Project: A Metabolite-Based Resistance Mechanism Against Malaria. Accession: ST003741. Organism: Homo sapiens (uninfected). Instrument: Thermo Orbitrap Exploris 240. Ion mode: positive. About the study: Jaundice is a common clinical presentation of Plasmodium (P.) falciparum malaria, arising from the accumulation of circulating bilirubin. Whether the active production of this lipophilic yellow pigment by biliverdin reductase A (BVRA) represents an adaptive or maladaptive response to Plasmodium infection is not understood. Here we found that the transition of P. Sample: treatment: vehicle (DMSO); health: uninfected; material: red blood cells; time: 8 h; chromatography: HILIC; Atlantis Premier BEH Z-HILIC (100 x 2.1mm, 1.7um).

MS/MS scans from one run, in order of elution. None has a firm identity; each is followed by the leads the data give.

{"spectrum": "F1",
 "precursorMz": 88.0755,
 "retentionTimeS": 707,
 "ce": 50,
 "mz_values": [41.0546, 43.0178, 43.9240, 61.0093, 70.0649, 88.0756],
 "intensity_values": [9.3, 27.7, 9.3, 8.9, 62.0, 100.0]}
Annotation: Likely formula C4H9NO ([M+H]+, ion C4H10NO+). (p = 0.86).
Ranked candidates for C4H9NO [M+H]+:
  2-(1-Aziridinyl)ethanol, OCCN1CC1 (17%)
  3-aminobut-3-en-2-ol, C=C(N)C(C)O (4%)
  (1-methylaziridin-2-yl)methanol, CN1CC1CO (4%)
  none of these (75%)
Peaks:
  43.0178: C2H3O+ (C2H7N lost)
  70.0649: C4H8N+ (H2O lost)
  88.0756: C4H10NO+ precursor

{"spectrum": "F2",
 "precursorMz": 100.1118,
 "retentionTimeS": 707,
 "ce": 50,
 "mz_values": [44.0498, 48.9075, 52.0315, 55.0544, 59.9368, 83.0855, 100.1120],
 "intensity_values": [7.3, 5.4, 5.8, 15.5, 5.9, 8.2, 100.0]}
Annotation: Likely formula C6H13N ([M+H]+, ion C6H14N+). (p = 0.84).
Ranked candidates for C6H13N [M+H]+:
  Cyclohexylamine, NC1CCCCC1 (7%)
  CC1CCCCN1 (7%)
  none of these (86%)
Peaks:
  44.0498: C2H6N+ (C4H8 lost)
  55.0544: C4H7+ (C2H7N lost)
  83.0855: C6H11+ (NH3 lost)
  100.1120: C6H14N+ precursor

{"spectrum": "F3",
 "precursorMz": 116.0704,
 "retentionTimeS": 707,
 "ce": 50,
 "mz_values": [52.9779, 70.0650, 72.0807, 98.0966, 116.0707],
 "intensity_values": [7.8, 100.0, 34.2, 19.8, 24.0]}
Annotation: Likely formula C5H9NO2 ([M+H]+, ion C5H10NO2+). Class: Carboxylic acids and derivatives. (p = 0.85) The spectrum may be mixed.
Ranked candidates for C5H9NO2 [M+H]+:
  Proline, O=C(O)C1CCCN1 (34%)
  none of these (66%)
Peaks:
  70.0650: C4H8N+ (CH2O2 lost)
  72.0807: C4H10N+ (CO2 lost)
  116.0707: C5H10NO2+ precursor

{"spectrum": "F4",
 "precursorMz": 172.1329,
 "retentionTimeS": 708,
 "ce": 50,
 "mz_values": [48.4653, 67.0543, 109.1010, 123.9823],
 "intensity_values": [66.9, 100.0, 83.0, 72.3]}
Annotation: Ion formula C9H18NO2+; adduct and structure open. (p = 1.00).
Peaks:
  67.0543: C5H7+
  109.1010: C8H13+ (CH5NO2 lost)

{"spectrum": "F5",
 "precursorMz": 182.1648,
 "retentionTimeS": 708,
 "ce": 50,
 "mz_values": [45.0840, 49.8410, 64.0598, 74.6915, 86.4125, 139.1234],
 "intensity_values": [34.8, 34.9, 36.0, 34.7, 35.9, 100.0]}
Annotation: Ion formula C10H20N3+; adduct and structure open. A better scan would help confirm this. Much of the strong signal is not assigned to this ion.

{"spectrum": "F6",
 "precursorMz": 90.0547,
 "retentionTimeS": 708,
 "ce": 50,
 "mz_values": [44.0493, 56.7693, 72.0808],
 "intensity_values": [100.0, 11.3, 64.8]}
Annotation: Likely formula C3H7NO2 ([M+H]+, ion C3H8NO2+). Class: Carboxylic acids and derivatives. (p = 0.96).
Ranked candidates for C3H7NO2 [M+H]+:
  Alanine, CC(N)C(=O)O (50%)
  Sarcosine, CNCC(=O)O (13%)
  none of these (37%)
Peaks:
  44.0493: C2H6N+ (CH2O2 lost)

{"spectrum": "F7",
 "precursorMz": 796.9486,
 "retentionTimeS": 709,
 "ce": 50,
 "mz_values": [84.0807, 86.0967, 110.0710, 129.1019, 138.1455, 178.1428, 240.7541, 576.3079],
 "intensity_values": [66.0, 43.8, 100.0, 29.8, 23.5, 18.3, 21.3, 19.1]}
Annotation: Low-mass fragments fit 129.1019 C6H13N2O+, 110.0710 C5H8N3+, 86.0967 C5H12N+, 84.0807 C5H10N+. Possible markers: 110.0710 (histidine immonium), 86.0967 (leucine or isoleucine immonium), 84.0807 (lysine or pipecolate immonium). The spectrum may be mixed.

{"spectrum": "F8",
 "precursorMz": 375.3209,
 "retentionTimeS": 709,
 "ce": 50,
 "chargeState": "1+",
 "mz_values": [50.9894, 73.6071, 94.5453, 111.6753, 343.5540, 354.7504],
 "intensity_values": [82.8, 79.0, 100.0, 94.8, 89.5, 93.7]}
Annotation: Tentative composition C20H43N2O4+. A better scan would help confirm this. Much of the strong signal is not assigned to this ion.

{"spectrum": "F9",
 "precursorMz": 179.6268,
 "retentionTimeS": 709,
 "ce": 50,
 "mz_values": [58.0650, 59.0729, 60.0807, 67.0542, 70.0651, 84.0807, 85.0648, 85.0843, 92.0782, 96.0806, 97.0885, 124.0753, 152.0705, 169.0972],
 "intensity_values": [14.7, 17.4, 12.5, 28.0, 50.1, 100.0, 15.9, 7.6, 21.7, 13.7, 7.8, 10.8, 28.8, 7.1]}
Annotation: Unassigned. The spectrum may be mixed.

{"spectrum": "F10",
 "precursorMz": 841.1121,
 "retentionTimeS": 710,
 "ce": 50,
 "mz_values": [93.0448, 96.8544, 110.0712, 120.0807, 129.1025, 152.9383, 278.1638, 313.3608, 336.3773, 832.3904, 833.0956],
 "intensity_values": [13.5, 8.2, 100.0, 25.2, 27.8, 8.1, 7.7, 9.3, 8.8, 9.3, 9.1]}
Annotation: Low-mass fragments fit 129.1025 C6H13N2O+, 120.0807 C8H10N+, 110.0712 C5H8N3+, 93.0448 C5H5N2+. Possible markers: 120.0807 (phenylalanine immonium), 110.0712 (histidine immonium). The spectrum may be mixed.

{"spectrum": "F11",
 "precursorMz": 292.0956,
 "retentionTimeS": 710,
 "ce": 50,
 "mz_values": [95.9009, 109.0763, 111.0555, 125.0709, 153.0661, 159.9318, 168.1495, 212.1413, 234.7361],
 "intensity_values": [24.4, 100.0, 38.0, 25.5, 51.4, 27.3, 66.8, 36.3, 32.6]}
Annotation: Candidate ion formulas, none certain: C10H18N3O5S+ 0.63. If right, neutral C10H17N3O5S, [M+H]+. Assuming C10H18N3O5S+: peaks explained: 168.1495 C9H18N3+, 153.0661 C7H9N2O2+, 125.0709 C6H9N2O+, 111.0555 C5H7N2O+, 109.0763 C6H9N2+.

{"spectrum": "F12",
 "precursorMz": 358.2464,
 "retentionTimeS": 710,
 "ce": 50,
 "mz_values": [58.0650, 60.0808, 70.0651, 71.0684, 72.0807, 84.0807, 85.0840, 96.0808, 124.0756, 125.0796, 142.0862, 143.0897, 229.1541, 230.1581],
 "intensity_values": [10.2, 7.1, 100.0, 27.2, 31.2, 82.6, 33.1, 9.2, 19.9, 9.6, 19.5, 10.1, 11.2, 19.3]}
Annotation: Low-mass fragments fit 142.0862 C7H12NO2+, 124.0756 C7H10NO+, 96.0808 C6H10N+, 84.0807 C5H10N+, 72.0807 C4H10N+, 70.0651 C4H8N+, 60.0808 C3H10N+, 58.0650 C3H8N+. Possible markers: 84.0807 (lysine or pipecolate immonium), 70.0651 (proline immonium). The spectrum may be mixed.

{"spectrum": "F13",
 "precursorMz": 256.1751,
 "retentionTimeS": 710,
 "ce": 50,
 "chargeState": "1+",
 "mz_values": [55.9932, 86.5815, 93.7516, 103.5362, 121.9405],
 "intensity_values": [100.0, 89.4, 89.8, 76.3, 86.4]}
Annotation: Ion formula C10H26NO6+; adduct and structure open. Another ion of the same compound would help confirm this. Much of the strong signal is not assigned to this ion.

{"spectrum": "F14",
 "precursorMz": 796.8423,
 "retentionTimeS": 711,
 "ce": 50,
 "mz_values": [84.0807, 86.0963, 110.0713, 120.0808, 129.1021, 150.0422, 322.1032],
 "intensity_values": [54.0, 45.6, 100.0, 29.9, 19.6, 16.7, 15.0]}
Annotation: Low-mass fragments fit 129.1021 C6H13N2O+, 120.0808 C8H10N+, 110.0713 C5H8N3+, 86.0963 C5H12N+, 84.0807 C5H10N+. Possible markers: 120.0808 (phenylalanine immonium), 110.0713 (histidine immonium), 86.0963 (leucine or isoleucine immonium).

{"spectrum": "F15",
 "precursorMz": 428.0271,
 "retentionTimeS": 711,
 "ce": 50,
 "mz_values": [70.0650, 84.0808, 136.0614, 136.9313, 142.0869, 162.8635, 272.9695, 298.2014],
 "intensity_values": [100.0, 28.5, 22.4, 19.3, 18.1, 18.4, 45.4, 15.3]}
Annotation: Likely inorganic or metal-containing ion. A better scan would help confirm this. (p = 0.78) The spectrum may be mixed.
